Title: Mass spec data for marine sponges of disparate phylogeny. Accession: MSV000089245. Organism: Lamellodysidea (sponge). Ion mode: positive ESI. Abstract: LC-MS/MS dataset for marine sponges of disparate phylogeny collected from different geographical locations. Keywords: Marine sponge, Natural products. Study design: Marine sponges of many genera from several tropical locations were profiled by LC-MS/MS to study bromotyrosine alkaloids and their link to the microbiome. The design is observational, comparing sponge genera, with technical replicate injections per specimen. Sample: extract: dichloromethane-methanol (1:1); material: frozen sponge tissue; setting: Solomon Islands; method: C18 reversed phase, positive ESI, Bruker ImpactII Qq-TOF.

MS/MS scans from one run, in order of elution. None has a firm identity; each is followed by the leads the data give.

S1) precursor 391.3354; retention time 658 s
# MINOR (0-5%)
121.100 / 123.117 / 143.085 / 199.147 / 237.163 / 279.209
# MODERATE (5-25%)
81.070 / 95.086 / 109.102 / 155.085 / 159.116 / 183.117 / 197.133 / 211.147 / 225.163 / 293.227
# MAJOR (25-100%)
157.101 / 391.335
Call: Ion formula probably C29H43+. Class: Steroids and steroid derivatives.
Peak formulas, by exact mass: 391.335 C29H43+ precursor; 293.227 C22H29+ (loss of C7H14); 279.209 C21H27+; 237.163 C18H21+; 225.163 C17H21+; 211.147 C16H19+; 199.147 C15H19+; 197.133 C15H17+; 183.117 C14H15+; 157.101 C12H13+; 155.085 C12H11+; 143.085 C11H11+; 123.117 C9H15+; 121.100 C9H13+; 109.102 C8H13+; 95.086 C7H11+; 81.070 C6H9+

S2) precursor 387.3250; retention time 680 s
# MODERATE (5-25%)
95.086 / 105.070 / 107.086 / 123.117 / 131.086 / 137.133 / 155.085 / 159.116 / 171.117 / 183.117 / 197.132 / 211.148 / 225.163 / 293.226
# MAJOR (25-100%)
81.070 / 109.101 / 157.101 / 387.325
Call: Ion formula probably C26H43O2+. A better scan would help confirm this.
Peak formulas, by exact mass: 387.325 C26H43O2+ precursor; 211.148 C16H19+; 197.132 C15H17+; 183.117 C14H15+; 171.117 C13H15+; 159.116 C12H15+; 157.101 C12H13+; 155.085 C12H11+; 137.133 C10H17+; 131.086 C10H11+; 123.117 C9H15+; 109.101 C8H13+; 107.086 C8H11+; 105.070 C8H9+; 95.086 C7H11+; 81.070 C6H9+

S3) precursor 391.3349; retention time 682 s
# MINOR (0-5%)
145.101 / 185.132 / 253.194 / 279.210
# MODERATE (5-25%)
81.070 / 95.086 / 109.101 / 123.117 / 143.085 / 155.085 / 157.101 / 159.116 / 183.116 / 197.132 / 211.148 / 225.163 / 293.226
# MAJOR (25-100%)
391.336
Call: Ion formula probably C29H43+. Class: Steroids and steroid derivatives.
Peak formulas, by exact mass: 391.336 C29H43+ precursor; 293.226 C22H29+ (loss of C7H14); 279.210 C21H27+; 253.194 C19H25+; 225.163 C17H21+; 211.148 C16H19+; 197.132 C15H17+; 185.132 C14H17+; 183.116 C14H15+; 159.116 C12H15+; 157.101 C12H13+; 155.085 C12H11+; 145.101 C11H13+; 143.085 C11H11+; 123.117 C9H15+; 109.101 C8H13+; 95.086 C7H11+; 81.070 C6H9+

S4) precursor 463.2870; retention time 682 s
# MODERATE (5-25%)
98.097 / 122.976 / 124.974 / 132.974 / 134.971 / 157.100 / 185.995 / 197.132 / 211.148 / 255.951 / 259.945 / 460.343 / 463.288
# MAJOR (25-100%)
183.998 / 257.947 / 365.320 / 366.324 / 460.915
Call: Ion formula probably C27H43O4S+. Class: Steroids and steroid derivatives.
Peak formulas, by exact mass: 463.288 C27H43O4S+ precursor; 365.320 C27H41+ (loss of H2O4S); 211.148 C16H19+; 197.132 C15H17+; 157.100 C12H13+

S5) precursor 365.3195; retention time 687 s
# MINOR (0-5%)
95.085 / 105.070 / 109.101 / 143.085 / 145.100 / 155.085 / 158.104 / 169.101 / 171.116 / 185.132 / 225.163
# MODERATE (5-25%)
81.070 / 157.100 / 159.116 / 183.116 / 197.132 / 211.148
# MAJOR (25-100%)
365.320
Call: Ion C27H41+, likely [M+H-2H2O]+ of C27H44O2; structure open. Class: Steroids and steroid derivatives.
Peak formulas, by exact mass: 365.320 C27H41+ precursor; 225.163 C17H21+; 211.148 C16H19+; 197.132 C15H17+; 185.132 C14H17+; 171.116 C13H15+; 169.101 C13H13+; 159.116 C12H15+; 157.100 C12H13+; 155.085 C12H11+; 145.100 C11H13+; 143.085 C11H11+; 109.101 C8H13+; 105.070 C8H9+; 95.085 C7H11+; 81.070 C6H9+

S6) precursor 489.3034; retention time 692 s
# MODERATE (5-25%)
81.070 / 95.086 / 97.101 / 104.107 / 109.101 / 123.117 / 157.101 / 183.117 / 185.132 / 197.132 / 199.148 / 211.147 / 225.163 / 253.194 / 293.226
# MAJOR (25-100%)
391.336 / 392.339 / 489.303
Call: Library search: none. Formula: undetermined. Low-mass fragments fit 157.101 C12H13+, 123.117 C9H15+, 109.101 C8H13+, 104.107 C5H14NO+, 97.101 C7H13+, 95.086 C7H11+, 81.070 C6H9+.

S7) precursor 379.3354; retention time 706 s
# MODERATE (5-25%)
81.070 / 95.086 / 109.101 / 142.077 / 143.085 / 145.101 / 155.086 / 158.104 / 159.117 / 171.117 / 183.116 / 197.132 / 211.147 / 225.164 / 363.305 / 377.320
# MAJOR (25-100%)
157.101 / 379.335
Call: Ion C28H43+, likely [M+H-2H2O]+ of C28H46O2; structure open. Class: Steroids and steroid derivatives.
Peak formulas, by exact mass: 379.335 C28H43+ precursor; 363.305 C27H39+ (loss of CH4); 225.164 C17H21+; 211.147 C16H19+; 197.132 C15H17+; 183.116 C14H15+; 171.117 C13H15+; 159.117 C12H15+; 157.101 C12H13+; 155.086 C12H11+; 145.101 C11H13+; 143.085 C11H11+; 142.077 C11H10+•; 109.101 C8H13+; 95.086 C7H11+; 81.070 C6H9+

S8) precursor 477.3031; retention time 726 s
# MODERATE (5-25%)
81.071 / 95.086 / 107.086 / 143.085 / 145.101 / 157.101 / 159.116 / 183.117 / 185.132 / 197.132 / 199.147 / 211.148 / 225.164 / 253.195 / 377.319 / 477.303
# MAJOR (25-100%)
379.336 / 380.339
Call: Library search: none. Formula: undetermined. Low-mass fragments fit 159.116 C12H15+, 157.101 C12H13+, 145.101 C11H13+, 143.085 C11H11+, 107.086 C8H11+, 95.086 C7H11+, 81.071 C6H9+.

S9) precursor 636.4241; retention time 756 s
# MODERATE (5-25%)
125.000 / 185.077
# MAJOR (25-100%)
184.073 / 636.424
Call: Ion C32H63NO9P+, likely [M+H]+ of C32H62NO9P; structure open.
Peak formulas, by exact mass: 636.424 C32H63NO9P+ precursor; 184.073 C5H15NO4P+; 125.000 C2H6O4P+

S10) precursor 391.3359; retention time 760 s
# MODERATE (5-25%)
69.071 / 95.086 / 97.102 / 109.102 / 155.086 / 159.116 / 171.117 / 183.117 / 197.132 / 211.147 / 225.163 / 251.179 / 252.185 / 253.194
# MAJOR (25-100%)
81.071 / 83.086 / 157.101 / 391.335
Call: Ion formula probably C29H43+.
Peak formulas, by exact mass: 391.335 C29H43+ precursor; 253.194 C19H25+; 251.179 C19H23+; 225.163 C17H21+; 211.147 C16H19+; 197.132 C15H17+; 183.117 C14H15+; 171.117 C13H15+; 159.116 C12H15+; 157.101 C12H13+; 155.086 C12H11+; 109.102 C8H13+; 97.102 C7H13+; 95.086 C7H11+; 83.086 C6H11+; 81.071 C6H9+

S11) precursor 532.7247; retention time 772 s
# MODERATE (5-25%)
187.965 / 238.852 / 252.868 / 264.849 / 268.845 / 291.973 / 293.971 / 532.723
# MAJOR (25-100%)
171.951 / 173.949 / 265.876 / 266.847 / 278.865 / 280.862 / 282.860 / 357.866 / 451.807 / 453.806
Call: Likely inorganic or metal-containing ion.

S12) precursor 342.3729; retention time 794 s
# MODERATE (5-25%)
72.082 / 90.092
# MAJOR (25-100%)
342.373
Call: The ion is C22H48NO+.
Ranked candidates for C22H48NO [M]+: 2-hydroxyethyl-dimethyl-octadecylazanium, CCCCCCCCCCCCCCCCCC[N+](C)(C)CCO: 0.22; other: 0.78
Peak formulas, by exact mass: 342.373 C22H48NO+ precursor; 90.092 C4H12NO+

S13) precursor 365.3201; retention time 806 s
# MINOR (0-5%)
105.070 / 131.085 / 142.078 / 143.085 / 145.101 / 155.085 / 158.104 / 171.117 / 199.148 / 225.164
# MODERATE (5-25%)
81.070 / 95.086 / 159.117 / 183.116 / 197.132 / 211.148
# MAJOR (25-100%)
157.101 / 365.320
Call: Ion C27H41+, likely [M+H-2H2O]+ of C27H44O2; structure open. Class: Steroids and steroid derivatives.
Peak formulas, by exact mass: 365.320 C27H41+ precursor; 225.164 C17H21+; 211.148 C16H19+; 199.148 C15H19+; 197.132 C15H17+; 183.116 C14H15+; 171.117 C13H15+; 159.117 C12H15+; 157.101 C12H13+; 155.085 C12H11+; 145.101 C11H13+; 143.085 C11H11+; 142.078 C11H10+•; 131.085 C10H11+; 105.070 C8H9+; 95.086 C7H11+; 81.070 C6H9+

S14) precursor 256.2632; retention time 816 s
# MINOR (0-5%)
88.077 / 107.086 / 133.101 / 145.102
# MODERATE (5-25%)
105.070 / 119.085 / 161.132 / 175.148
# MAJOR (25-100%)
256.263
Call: Ion formula probably C16H34NO+.

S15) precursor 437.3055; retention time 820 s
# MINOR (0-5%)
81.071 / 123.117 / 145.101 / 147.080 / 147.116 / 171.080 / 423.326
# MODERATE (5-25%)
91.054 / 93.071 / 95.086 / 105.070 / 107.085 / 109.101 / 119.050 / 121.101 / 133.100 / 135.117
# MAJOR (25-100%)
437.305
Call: Ion formula probably C29H41O3+.
Peak formulas, by exact mass: 437.305 C29H41O3+ precursor; 171.080 C12H11O+; 147.116 C11H15+; 147.080 C10H11O+; 145.101 C11H13+; 135.117 C10H15+; 133.100 C10H13+; 123.117 C9H15+; 121.101 C9H13+; 119.050 C8H7O+; 109.101 C8H13+; 107.085 C8H11+; 105.070 C8H9+; 95.086 C7H11+; 93.071 C7H9+; 91.054 C7H7+; 81.071 C6H9+

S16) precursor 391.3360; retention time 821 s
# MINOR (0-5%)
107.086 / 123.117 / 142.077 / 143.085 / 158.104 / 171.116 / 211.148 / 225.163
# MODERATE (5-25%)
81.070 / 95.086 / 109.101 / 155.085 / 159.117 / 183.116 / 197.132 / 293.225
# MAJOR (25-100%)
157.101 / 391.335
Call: Ion formula probably C29H43+. Class: Steroids and steroid derivatives.
Peak formulas, by exact mass: 391.335 C29H43+ precursor; 293.225 C22H29+ (loss of C7H14); 225.163 C17H21+; 211.148 C16H19+; 197.132 C15H17+; 183.116 C14H15+; 171.116 C13H15+; 159.117 C12H15+; 157.101 C12H13+; 155.085 C12H11+; 143.085 C11H11+; 142.077 C11H10+•; 123.117 C9H15+; 109.101 C8H13+; 107.086 C8H11+; 95.086 C7H11+; 81.070 C6H9+

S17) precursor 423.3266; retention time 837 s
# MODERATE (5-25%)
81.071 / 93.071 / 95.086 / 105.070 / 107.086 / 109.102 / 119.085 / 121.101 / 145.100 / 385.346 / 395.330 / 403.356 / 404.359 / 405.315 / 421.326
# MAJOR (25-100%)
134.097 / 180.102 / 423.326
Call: Ion formula probably C29H43O2+. The call may need more than this one scan. Much of the strong signal is not assigned to this ion.

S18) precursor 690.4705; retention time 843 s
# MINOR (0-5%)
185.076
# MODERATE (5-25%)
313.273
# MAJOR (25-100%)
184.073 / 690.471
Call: A weak lead: PC 28:2;O, C36H68NO9P, [M+H]+.
Peak formulas, by exact mass: 690.471 C36H69NO9P+ precursor; 313.273 C19H37O3+; 184.073 C5H15NO4P+

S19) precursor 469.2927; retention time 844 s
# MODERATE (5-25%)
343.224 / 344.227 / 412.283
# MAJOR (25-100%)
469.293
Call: Ion C27H42NaO5+, likely [M+Na]+ of C27H42O5; structure open. A better scan would help confirm this.
Peak formulas, by exact mass: 469.293 C27H42NaO5+ precursor; 343.224 C20H32NaO3+

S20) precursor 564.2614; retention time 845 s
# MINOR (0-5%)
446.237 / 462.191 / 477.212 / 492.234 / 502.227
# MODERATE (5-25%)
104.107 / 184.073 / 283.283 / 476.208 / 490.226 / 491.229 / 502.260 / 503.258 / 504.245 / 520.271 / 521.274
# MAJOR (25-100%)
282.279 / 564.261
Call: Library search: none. Formula: undetermined. Neutral losses: CO2 to 520.271. Low-mass fragments fit 104.107 C5H14NO+. Possible markers: 104.107 (choline).

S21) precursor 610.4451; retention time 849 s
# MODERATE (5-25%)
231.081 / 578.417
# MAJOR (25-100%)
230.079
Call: Ion formula probably C31H65NO8P+.
Peak formulas, by exact mass: 578.417 C30H61NO7P+ (loss of CH4O); 230.079 C6H17NO6P+

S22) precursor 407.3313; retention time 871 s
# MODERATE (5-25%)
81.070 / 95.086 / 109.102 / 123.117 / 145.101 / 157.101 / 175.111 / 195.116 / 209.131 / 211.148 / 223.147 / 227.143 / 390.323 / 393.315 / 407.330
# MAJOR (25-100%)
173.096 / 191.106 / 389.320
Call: Ion formula probably C29H43O+.
Peak formulas, by exact mass: 407.330 C29H43O+ precursor; 393.315 C28H41O+ (loss of CH2); 389.320 C29H41+ (loss of H2O); 227.143 C16H19O+; 223.147 C17H19+; 211.148 C16H19+; 209.131 C16H17+; 195.116 C15H15+; 175.111 C12H15O+; 173.096 C12H13O+; 157.101 C12H13+; 145.101 C11H13+; 123.117 C9H15+; 109.102 C8H13+; 95.086 C7H11+; 81.070 C6H9+

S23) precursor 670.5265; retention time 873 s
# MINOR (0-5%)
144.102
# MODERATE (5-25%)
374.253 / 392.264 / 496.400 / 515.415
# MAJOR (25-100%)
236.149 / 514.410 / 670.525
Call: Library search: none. Candidate ion formulas, none certain: C38H72NO8+ 0.55. If right, neutral C38H71NO8, [M+H]+. If C38H72NO8+: fragment formulas: 514.410 C29H56NO6+, 496.400 C29H54NO5+, 392.264 C19H38NO7+, 374.253 C19H36NO6+, 236.149 C10H22NO5+, 144.102 C7H14NO2+.

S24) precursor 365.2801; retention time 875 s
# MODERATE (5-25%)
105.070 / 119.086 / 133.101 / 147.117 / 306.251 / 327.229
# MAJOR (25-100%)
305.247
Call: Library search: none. Formula: undetermined. Low-mass fragments fit 147.117 C11H15+, 133.101 C10H13+, 119.086 C9H11+, 105.070 C8H9+.

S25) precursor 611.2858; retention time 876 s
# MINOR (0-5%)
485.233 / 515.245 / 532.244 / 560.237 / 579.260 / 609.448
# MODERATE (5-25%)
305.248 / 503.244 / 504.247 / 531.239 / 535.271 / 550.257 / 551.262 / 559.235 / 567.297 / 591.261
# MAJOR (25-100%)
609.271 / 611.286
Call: Ion formula probably C35H39N4O6+.
